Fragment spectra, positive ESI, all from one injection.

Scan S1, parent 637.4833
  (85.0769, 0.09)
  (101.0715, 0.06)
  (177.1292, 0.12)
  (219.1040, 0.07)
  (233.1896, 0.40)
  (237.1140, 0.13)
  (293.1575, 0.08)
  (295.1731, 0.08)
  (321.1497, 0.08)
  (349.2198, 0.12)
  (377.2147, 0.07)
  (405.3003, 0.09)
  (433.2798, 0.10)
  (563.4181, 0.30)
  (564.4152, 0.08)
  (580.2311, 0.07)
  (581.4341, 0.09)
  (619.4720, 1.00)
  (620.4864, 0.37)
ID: Neutral losses: H2O to 619.4720. Low-mass fragments fit 101.0715 C4H9N2O+. No formula scored well. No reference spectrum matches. Eluted at 7.2 min.

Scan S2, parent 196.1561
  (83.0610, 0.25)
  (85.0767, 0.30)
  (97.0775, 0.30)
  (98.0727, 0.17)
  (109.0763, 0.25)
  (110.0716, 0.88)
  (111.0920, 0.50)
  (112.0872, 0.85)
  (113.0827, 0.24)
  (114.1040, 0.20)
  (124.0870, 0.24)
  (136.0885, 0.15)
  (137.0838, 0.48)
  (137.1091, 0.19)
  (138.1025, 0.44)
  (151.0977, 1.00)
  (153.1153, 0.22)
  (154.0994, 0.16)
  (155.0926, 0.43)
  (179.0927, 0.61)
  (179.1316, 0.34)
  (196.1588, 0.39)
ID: Ion formula probably C9H18N5+. (p = 0.88). Eluted at 7.2 min.
Assigned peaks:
- m/z 83.0610 C4H7N2+
- m/z 85.0767 C4H9N2+
- m/z 109.0763 C6H9N2+
- m/z 110.0716 C5H8N3+
- m/z 111.0920 C6H11N2+
- m/z 112.0872 C5H10N3+
- m/z 113.0827 C4H9N4+
- m/z 124.0870 C6H10N3+
- m/z 138.1025 C7H12N3+
- m/z 151.0977 C7H11N4+

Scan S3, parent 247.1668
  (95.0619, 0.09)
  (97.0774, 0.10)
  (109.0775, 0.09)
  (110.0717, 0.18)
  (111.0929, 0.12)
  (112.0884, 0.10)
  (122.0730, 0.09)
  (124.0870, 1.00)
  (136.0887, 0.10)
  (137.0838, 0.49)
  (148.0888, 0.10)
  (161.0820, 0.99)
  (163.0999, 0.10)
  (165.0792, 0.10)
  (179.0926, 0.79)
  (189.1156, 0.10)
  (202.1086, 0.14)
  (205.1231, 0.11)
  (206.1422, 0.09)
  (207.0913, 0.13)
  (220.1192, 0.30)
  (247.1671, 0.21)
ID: Ion formula probably C12H19N6+. Another ion of the same compound would help confirm this. (p = 0.88). Eluted at 7.4 min.
Assigned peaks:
- m/z 110.0717 C5H8N3+
- m/z 124.0870 C6H10N3+
- m/z 161.0820 C8H9N4+
- m/z 202.1086 C10H12N5+
- m/z 247.1671 C12H19N6+ precursor

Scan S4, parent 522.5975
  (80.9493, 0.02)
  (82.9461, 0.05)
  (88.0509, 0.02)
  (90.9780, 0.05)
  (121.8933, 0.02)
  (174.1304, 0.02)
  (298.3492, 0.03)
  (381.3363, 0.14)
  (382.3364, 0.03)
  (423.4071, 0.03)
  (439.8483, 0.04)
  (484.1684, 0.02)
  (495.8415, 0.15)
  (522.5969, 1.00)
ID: Likely inorganic or metal-containing ion. A better scan would help confirm this. (p = 0.78). Eluted at 7.7 min.

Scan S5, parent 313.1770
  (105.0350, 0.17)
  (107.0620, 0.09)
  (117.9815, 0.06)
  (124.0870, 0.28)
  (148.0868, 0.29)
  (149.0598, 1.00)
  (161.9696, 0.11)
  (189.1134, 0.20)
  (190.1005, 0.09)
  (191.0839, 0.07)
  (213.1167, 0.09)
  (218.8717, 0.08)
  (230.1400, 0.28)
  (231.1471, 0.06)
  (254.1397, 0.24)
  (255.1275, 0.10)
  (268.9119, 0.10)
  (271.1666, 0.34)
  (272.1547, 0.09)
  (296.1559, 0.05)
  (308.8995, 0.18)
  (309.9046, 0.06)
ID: Ion formula probably C16H21N6O+. Another ion of the same compound would help confirm this. (p = 0.72). Eluted at 7.8 min.
Assigned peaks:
- m/z 124.0870 C6H10N3+
- m/z 148.0868 C8H10N3+
- m/z 189.1134 C10H13N4+
- m/z 230.1400 C12H16N5+
- m/z 254.1397 C14H16N5+
- m/z 271.1666 C14H19N6+

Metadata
Listed for the study as a whole: Homo sapiens, environmental samples
Instrument: Orbitrap (Q-Exactive)
Study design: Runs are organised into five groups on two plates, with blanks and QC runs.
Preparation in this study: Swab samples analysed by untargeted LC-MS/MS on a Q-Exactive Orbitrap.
Material: swab
MassIVE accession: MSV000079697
